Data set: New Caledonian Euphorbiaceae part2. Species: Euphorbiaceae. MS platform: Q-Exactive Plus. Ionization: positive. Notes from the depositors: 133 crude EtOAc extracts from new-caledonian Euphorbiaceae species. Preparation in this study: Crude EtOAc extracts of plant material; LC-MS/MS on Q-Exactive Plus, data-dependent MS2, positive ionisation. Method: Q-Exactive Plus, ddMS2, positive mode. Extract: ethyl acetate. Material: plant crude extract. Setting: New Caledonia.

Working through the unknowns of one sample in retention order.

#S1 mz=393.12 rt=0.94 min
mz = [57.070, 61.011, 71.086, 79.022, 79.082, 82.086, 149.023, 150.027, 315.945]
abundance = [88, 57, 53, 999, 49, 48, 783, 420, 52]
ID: Low-mass fragments fit 71.086 C5H11+, 57.070 C4H9+.

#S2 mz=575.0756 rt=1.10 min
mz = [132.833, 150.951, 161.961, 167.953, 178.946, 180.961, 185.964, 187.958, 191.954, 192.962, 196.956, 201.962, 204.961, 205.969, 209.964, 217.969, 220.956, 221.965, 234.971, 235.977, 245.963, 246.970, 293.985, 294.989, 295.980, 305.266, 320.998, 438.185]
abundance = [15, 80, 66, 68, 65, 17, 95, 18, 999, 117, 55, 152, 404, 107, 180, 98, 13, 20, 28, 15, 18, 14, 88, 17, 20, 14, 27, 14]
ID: Reads as inorganic or metal-containing ion. Confidence 0.80.

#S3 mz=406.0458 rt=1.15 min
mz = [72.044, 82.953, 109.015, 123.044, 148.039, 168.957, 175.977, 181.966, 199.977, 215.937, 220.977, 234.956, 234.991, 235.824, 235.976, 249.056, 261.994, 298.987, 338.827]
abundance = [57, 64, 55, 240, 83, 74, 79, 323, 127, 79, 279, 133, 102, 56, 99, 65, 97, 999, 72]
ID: Reads as inorganic or metal-containing ion. Confidence 0.65.

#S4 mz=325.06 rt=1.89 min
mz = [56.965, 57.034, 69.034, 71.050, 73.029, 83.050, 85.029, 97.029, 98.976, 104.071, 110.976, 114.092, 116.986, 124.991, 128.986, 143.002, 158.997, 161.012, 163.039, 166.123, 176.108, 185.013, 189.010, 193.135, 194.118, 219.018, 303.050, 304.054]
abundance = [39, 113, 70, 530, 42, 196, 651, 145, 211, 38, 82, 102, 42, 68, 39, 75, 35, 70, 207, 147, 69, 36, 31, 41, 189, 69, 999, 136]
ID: Reads as metal adduct ion. Confidence 0.55.

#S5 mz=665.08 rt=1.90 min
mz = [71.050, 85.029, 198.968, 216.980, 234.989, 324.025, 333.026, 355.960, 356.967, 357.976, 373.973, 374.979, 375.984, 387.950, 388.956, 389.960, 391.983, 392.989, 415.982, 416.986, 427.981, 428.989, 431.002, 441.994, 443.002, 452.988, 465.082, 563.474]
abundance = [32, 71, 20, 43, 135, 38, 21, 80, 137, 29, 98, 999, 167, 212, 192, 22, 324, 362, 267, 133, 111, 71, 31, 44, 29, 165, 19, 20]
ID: Reads as inorganic or metal-containing ion. Confidence 0.65.

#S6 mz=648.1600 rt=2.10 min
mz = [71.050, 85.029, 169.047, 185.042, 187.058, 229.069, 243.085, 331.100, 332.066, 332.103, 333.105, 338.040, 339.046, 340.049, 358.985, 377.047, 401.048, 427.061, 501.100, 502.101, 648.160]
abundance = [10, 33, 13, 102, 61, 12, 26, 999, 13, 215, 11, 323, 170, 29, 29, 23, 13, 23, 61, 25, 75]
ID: [M+Na]+ of C28H32O16; a weak lead is isorhamnetin-3-O-rutinoside, COc1cc(-c2oc3cc(O)cc(O)c3c(=O)c2OC2OC(COC3OC(C)C(O)C(O)C3O)C(O)C(O)C2O)ccc1O or something close to it. The selected precursor is its M+1 isotope peak. Confidence 0.69.

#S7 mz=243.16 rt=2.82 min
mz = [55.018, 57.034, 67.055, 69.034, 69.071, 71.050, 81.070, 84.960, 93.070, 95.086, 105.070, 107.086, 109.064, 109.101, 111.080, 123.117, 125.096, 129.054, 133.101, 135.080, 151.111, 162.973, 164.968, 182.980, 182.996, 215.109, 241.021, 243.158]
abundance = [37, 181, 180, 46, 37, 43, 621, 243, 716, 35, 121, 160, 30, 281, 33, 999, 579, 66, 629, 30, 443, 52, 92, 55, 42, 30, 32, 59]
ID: Low-mass fragments fit 129.054 C6H9O3+, 125.096 C8H13O+, 123.117 C9H15+, 109.101 C8H13+, 107.086 C8H11+, 93.070 C7H9+, 81.070 C6H9+, 67.055 C5H7+, 57.034 C3H5O+.

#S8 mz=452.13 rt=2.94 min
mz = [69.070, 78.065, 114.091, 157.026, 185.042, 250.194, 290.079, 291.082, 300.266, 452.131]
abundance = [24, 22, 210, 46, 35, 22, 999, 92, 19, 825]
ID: Low-mass fragments fit 114.091 C6H12NO+.

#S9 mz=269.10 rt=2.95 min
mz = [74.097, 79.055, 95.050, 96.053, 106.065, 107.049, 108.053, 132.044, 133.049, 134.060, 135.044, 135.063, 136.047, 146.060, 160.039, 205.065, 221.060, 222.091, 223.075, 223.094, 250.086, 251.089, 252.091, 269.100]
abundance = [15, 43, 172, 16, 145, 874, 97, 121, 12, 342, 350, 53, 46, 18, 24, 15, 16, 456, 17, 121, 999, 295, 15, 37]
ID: C16H14NO3+; most likely C16H13NO3 as [M+H]+. No structure assigned. The selected precursor is its M+1 isotope peak. Confidence 0.75.

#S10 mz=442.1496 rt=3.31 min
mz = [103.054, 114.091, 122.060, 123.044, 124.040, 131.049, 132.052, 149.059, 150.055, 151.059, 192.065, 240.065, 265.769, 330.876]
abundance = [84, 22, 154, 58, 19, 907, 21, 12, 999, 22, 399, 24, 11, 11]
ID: Low-mass fragments fit 150.055 C8H8NO2+, 123.044 C7H7O2+, 122.060 C7H8NO+, 103.054 C8H7+.

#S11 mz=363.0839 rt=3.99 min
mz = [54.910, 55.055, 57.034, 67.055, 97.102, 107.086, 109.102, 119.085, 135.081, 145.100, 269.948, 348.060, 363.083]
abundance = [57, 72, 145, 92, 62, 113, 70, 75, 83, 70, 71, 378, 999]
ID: Low-mass fragments fit 135.081 C9H11O+, 119.085 C9H11+, 109.102 C8H13+, 107.086 C8H11+, 67.055 C5H7+, 55.055 C4H7+.

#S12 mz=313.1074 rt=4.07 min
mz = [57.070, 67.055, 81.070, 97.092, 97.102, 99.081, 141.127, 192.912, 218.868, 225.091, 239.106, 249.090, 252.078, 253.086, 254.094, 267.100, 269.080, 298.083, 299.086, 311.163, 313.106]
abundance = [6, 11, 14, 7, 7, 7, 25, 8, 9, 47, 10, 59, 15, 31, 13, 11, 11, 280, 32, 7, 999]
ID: Not annotated.

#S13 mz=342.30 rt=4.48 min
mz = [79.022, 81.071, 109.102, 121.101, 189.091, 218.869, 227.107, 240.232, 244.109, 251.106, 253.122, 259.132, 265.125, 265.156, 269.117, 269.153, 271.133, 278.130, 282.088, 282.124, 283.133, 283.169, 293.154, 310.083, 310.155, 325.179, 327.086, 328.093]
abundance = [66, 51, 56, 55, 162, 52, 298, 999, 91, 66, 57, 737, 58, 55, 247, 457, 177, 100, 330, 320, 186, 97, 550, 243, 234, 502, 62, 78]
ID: Low-mass fragments fit 109.102 C8H13+, 81.071 C6H9+.

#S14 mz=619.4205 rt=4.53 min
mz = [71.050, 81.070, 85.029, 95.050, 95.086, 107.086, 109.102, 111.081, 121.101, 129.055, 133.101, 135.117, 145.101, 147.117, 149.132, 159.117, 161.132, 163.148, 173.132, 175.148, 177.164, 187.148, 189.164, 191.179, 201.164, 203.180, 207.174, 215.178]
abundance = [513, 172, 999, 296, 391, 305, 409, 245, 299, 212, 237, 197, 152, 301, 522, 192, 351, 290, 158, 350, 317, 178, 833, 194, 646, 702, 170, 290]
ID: Low-mass fragments fit 163.148 C12H19+, 161.132 C12H17+, 159.117 C12H15+, 149.132 C11H17+, 147.117 C11H15+, 145.101 C11H13+, 135.117 C10H15+, 133.101 C10H13+, 129.055 C6H9O3+, 111.081 C7H11O+, 109.102 C8H13+, 107.086 C8H11+, 95.086 C7H11+, 95.050 C6H7O+, 85.029 C4H5O2+, 81.070 C6H9+, 71.050 C4H7O+. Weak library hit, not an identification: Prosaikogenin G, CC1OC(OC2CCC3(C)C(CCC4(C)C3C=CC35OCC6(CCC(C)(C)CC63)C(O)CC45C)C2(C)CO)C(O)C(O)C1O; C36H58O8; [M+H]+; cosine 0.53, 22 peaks.

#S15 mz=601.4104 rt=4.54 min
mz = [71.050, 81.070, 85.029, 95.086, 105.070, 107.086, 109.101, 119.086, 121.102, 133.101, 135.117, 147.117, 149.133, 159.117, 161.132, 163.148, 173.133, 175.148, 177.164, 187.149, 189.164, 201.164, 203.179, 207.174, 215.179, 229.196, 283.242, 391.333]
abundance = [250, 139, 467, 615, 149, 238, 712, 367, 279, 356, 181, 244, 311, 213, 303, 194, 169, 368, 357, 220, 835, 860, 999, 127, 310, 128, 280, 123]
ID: Low-mass fragments fit 173.133 C13H17+, 163.148 C12H19+, 159.117 C12H15+, 149.133 C11H17+, 147.117 C11H15+, 135.117 C10H15+, 133.101 C10H13+, 119.086 C9H11+, 109.101 C8H13+, 107.086 C8H11+, 105.070 C8H9+, 95.086 C7H11+, 85.029 C4H5O2+, 81.070 C6H9+, 71.050 C4H7O+.

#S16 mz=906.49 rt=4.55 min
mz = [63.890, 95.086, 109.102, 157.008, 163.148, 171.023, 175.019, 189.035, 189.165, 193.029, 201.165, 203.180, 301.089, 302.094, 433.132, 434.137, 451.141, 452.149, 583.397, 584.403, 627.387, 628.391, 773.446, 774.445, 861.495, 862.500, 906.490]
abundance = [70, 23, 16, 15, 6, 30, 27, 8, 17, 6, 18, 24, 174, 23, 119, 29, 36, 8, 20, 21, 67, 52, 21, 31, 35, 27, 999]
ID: Low-mass fragments fit 109.102 C8H13+, 95.086 C7H11+.

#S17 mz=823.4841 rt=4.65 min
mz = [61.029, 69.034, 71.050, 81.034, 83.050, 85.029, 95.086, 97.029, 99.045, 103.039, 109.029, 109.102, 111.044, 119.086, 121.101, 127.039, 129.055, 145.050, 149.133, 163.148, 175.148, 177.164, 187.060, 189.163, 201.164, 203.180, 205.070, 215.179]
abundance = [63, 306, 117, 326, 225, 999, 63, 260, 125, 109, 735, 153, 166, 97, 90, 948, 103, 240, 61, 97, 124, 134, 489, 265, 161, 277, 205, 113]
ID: Low-mass fragments fit 163.148 C12H19+, 149.133 C11H17+, 145.050 C6H9O4+, 129.055 C6H9O3+, 127.039 C6H7O3+, 119.086 C9H11+, 111.044 C6H7O2+, 109.102 C8H13+, 109.029 C6H5O2+, 103.039 C4H7O3+, 99.045 C5H7O2+, 97.029 C5H5O2+, 95.086 C7H11+, 85.029 C4H5O2+, 83.050 C5H7O+, 81.034 C5H5O+, 71.050 C4H7O+, 69.034 C4H5O+, 61.029 C2H5O2+.

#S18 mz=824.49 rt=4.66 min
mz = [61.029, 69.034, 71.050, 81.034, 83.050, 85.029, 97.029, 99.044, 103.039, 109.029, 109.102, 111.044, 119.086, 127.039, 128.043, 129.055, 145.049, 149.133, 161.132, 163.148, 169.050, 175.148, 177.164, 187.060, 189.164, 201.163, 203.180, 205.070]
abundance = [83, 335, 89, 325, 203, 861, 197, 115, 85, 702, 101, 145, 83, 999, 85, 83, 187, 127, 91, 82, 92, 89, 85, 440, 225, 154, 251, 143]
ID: Tentative composition C44H71O14+. The selected precursor is its M+1 isotope peak. Confidence 0.70.

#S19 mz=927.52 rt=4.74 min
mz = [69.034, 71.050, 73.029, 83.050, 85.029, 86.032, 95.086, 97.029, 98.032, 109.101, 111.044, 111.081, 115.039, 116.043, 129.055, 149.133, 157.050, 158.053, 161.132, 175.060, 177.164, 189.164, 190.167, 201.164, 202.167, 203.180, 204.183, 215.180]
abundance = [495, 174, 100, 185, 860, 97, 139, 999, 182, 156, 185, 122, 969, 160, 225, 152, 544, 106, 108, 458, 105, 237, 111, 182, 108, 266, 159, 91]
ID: Tentative composition C48H77O17+. The selected precursor is its M+2 isotope peak. Confidence 0.72.
